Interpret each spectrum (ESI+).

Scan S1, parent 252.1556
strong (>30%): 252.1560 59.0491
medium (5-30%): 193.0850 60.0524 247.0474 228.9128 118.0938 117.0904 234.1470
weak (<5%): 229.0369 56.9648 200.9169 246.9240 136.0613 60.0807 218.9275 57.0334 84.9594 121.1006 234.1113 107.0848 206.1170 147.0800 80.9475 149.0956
Ion formula probably C12H23NNaO3+. This ion alone may not settle the call. RT 262 s.

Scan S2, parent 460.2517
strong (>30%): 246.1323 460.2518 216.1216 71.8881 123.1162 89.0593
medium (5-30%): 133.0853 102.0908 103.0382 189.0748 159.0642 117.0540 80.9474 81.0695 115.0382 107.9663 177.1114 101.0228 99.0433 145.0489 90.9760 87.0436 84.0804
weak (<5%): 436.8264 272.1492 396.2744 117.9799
Likely formula C22H37NO9 ([M+H]+, ion C22H38NO9+). (p = 0.81). RT 238 s.
Peak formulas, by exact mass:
81.0695 = C6H9+
84.0804 = C5H10N+
87.0436 = C4H7O2+
89.0593 = C4H9O2+
99.0433 = C5H7O2+
101.0228 = C4H5O3+
102.0908 = C5H12NO+
103.0382 = C4H7O3+
115.0382 = C5H7O3+
117.0540 = C5H9O3+
123.1162 = C9H15+
133.0853 = C6H13O3+
145.0489 = C6H9O4+
159.0642 = C7H11O4+
177.1114 = C8H17O4+
189.0748 = C8H13O5+
216.1216 = C10H18NO4+
246.1323 = C11H20NO5+
460.2518 = C22H38NO9+ (precursor)
Structure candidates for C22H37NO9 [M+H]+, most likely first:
0.20 COC(=O)CCC(=O)OC1CC(C)(C)N(CCOC(=O)CCC(=O)OCCO)C(C)(C)C1 (in silico)
0.80 something else

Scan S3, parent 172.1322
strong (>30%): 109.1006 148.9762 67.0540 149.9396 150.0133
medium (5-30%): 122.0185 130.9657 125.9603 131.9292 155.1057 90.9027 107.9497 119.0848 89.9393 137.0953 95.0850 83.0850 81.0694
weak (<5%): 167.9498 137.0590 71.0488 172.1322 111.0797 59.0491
Likely formula C9H14O2 ([M+NH4]+, ion C9H18NO2+). RT 238 s.

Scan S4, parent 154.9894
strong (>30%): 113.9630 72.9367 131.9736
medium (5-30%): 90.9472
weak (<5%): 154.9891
Likely inorganic or metal-containing ion. (p = 0.80). RT 272 s.

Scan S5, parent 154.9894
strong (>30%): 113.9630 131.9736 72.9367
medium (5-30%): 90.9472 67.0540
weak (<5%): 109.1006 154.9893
Likely inorganic or metal-containing ion. (p = 0.80). RT 246 s.

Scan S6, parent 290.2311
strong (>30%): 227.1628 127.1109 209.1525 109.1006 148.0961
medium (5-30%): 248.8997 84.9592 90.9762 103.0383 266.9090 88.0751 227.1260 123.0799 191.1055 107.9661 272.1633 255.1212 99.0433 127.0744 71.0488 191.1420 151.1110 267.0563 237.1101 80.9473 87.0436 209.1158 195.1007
Ion formula probably C15H32NO4+. (p = 0.84). RT 271 s.
Peak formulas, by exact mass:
71.0488 = C4H7O+
87.0436 = C4H7O2+
88.0751 = C4H10NO+
99.0433 = C5H7O2+
103.0383 = C4H7O3+
109.1006 = C8H13+
123.0799 = C8H11O+
127.0744 = C7H11O2+
127.1109 = C8H15O+
148.0961 = C6H14NO3+
151.1110 = C10H15O+
191.1420 = C13H19O+ (C2H13NO3 lost)
209.1525 = C13H21O2+ (C2H11NO2 lost)
227.1628 = C13H23O3+ (C2H9NO lost)
Structure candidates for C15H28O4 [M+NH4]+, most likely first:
0.10 Diethyl undecanedioate, CCOC(=O)CCCCCCCCCC(=O)OCC
0.90 something else

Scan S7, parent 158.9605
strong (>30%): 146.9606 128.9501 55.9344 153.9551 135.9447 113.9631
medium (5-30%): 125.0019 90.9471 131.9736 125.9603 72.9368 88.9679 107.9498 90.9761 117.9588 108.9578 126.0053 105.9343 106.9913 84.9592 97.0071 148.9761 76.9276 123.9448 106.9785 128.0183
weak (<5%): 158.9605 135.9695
Likely inorganic or metal-containing ion. (p = 0.80). RT 262 s.

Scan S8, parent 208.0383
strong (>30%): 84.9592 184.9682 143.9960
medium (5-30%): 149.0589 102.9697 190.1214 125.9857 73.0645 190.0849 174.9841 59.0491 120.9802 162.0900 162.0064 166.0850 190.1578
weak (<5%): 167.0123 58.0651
Reads as calcium adduct ion (CaC7H10N3O2+). (p = 0.66). RT 261 s.

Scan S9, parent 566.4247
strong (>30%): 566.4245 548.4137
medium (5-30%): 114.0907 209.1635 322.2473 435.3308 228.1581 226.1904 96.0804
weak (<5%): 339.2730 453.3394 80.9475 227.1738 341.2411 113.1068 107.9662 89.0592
[M+H]+ of C30H55N5O5; best candidate, uncertain: O=C1CCCCCNC(=O)CCCCCNC(=O)CCCCCNC(=O)CCCCCNC(=O)CCCCCN1. (p = 0.58). RT 269 s.
Peak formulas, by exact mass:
96.0804 = C6H10N+
113.1068 = C6H13N2+
114.0907 = C6H12NO+
209.1635 = C12H21N2O+
226.1904 = C12H24N3O+
227.1738 = C12H23N2O2+
228.1581 = C12H22NO3+
322.2473 = C18H32N3O2+
339.2730 = C18H35N4O2+
341.2411 = C18H33N2O4+
435.3308 = C24H43N4O3+
548.4137 = C30H54N5O4+ (H2O lost)
566.4245 = C30H56N5O5+ (precursor)
Structure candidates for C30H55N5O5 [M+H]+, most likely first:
0.58 O=C1CCCCCNC(=O)CCCCCNC(=O)CCCCCNC(=O)CCCCCNC(=O)CCCCCN1
0.42 something else

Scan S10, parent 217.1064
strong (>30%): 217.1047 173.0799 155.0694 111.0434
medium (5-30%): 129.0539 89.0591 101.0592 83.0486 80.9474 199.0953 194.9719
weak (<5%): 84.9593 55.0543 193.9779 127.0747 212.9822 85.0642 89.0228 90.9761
[M+H]+ of C10H16O5; a weak lead is Lactone G (AA-DEG), O=C1CCCCC(=O)OCCOCCO1 or something close to it. (p = 0.61). RT 253 s.
Peak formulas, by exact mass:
55.0543 = C4H7+
83.0486 = C5H7O+
89.0591 = C4H9O2+
101.0592 = C5H9O2+
111.0434 = C6H7O2+
127.0747 = C7H11O2+ (C3H6O3 lost)
129.0539 = C6H9O3+ (C4H8O2 lost)
155.0694 = C8H11O3+ (C2H6O2 lost)
173.0799 = C8H13O4+ (C2H4O lost)
199.0953 = C10H15O4+ (H2O lost)
217.1047 = C10H17O5+ (precursor)
Structure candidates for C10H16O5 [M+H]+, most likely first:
0.41 Lactone G (AA-DEG), O=C1CCCCC(=O)OCCOCCO1
0.59 something else

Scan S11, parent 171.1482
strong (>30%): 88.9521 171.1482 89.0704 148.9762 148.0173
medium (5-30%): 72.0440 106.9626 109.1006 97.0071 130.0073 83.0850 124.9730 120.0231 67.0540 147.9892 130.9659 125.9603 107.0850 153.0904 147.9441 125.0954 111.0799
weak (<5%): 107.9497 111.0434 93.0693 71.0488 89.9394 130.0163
Likely formula C9H18N2O ([M+H]+, ion C9H19N2O+). Some main peaks are unassigned, so the spectrum may be mixed. RT 257 s.

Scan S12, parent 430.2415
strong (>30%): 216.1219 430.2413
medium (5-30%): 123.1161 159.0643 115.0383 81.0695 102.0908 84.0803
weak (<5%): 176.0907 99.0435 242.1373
[M+H]+ of C21H35NO8; best candidate, uncertain: COC(=O)CCC(=O)OCCN1C(C)(C)CC(OC(=O)CCC(=O)OC)CC1(C)C. Likely class: Carboxylic acids and derivatives. (p = 0.67). RT 267 s.
Peak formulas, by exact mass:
81.0695 = C6H9+
84.0803 = C5H10N+
99.0435 = C5H7O2+
102.0908 = C5H12NO+
115.0383 = C5H7O3+
123.1161 = C9H15+
159.0643 = C7H11O4+
176.0907 = C7H14NO4+
216.1219 = C10H18NO4+
242.1373 = C12H20NO4+
430.2413 = C21H36NO8+ (precursor)
Structure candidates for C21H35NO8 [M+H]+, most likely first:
0.67 COC(=O)CCC(=O)OCCN1C(C)(C)CC(OC(=O)CCC(=O)OC)CC1(C)C
0.33 something else

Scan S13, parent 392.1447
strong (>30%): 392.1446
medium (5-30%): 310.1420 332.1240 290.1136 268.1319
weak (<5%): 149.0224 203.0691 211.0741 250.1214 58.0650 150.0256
Likely Diacetylmorphine (Heroin), CC(=O)Oc1ccc2c3c1OC1C(OC(C)=O)C=CC4C(C2)N(C)CCC341 (C21H23NO5, [M+Na]+). Likely class: Morphinans. (p = 0.81). RT 265 s.
Peak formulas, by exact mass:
149.0224 = C8H5O3+
203.0691 = C12H11O3+
211.0741 = C14H11O2+
268.1319 = C17H18NO2+
290.1136 = C17H17NNaO2+
310.1420 = C19H20NO3+ (C2H3NaO2 lost)
332.1240 = C19H19NNaO3+ (C2H4O2 lost)
392.1446 = C21H23NNaO5+ (precursor)
Structure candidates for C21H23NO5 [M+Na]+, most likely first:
0.81 Diacetylmorphine (Heroin), CC(=O)Oc1ccc2c3c1OC1C(OC(C)=O)C=CC4C(C2)N(C)CCC341
0.06 CC(=O)OC12CCC(=O)C3Oc4c(C)ccc5c4C31CCN(C(C)=O)C2C5
0.03 COc1ccc2c3c1OC1C(OC(C)=O)=CCC4C(C2)N(C(C)=O)CCC314
0.10 something else

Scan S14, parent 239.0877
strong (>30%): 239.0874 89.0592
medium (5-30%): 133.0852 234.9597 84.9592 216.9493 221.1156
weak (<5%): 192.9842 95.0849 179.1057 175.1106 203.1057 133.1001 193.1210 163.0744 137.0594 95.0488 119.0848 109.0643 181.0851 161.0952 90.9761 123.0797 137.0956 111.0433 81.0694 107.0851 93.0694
[M+Na]+ of C10H16O5; best candidate, uncertain: Lactone G (AA-DEG), O=C1CCCCC(=O)OCCOCCO1. This ion alone may not settle the call. (p = 0.58). RT 254 s.
Peak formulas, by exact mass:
81.0694 = C6H9+
89.0592 = C4H9O2+
93.0694 = C7H9+
95.0488 = C6H7O+
95.0849 = C7H11+
107.0851 = C8H11+
109.0643 = C7H9O+
111.0433 = C6H7O2+
119.0848 = C9H11+
123.0797 = C8H11O+
133.0852 = C6H13O3+
137.0594 = C8H9O2+
137.0956 = C9H13O+
163.0744 = C10H11O2+ (H5NaO3 lost)
181.0851 = C10H13O3+ (H3NaO2 lost)
239.0874 = C10H16NaO5+ (precursor)

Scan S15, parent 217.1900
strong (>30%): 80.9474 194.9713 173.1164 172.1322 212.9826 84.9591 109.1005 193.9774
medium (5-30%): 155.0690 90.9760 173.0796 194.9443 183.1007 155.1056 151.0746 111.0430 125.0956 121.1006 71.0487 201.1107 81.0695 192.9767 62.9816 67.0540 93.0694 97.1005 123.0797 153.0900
Ion formula probably C11H25N2O2+. This scan alone may not settle the call. RT 244 s.

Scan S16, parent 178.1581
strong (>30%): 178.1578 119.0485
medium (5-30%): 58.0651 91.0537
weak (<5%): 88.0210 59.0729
Ion formula probably C12H20N+. RT 263 s.

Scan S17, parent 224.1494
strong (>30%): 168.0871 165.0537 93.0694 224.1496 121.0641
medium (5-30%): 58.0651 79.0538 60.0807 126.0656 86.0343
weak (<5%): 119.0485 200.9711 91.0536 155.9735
Likely formula C10H17N5O ([M+H]+, ion C10H18N5O+). Likely class: Triazines. This scan alone may not settle the call. (p = 0.93). RT 253 s.
Peak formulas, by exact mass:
58.0651 = C3H8N+
60.0807 = C3H10N+
79.0538 = C6H7+
91.0536 = C7H7+
93.0694 = C7H9+
126.0656 = C5H8N3O+ (C5H10N2 lost)
168.0871 = C6H10N5O+ (C4H8 lost)
224.1496 = C10H18N5O+ (precursor)
Structure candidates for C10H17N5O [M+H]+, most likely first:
0.44 CC(C)(C)Nc1nc(NC2CC2)nc(=O)[nH]1
0.04 C=CCOc1nc(N)nc(NC(C)(C)C)n1 (in silico)
0.52 something else

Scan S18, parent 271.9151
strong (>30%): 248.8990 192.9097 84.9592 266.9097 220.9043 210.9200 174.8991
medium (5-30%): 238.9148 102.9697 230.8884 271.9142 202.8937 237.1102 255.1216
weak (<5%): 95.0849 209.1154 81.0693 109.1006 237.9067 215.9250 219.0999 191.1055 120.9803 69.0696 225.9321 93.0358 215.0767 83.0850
Likely inorganic or metal-containing ion. (p = 0.80). RT 245 s.

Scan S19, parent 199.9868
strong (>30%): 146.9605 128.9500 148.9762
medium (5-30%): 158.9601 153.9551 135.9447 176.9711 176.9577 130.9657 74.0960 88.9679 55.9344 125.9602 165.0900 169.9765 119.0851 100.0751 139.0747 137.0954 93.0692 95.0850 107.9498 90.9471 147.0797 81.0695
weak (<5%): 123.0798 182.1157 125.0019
Likely inorganic or metal-containing ion. (p = 0.80). RT 237 s.

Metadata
Sample metadata: method: laboratory 30; run type: blank
Title: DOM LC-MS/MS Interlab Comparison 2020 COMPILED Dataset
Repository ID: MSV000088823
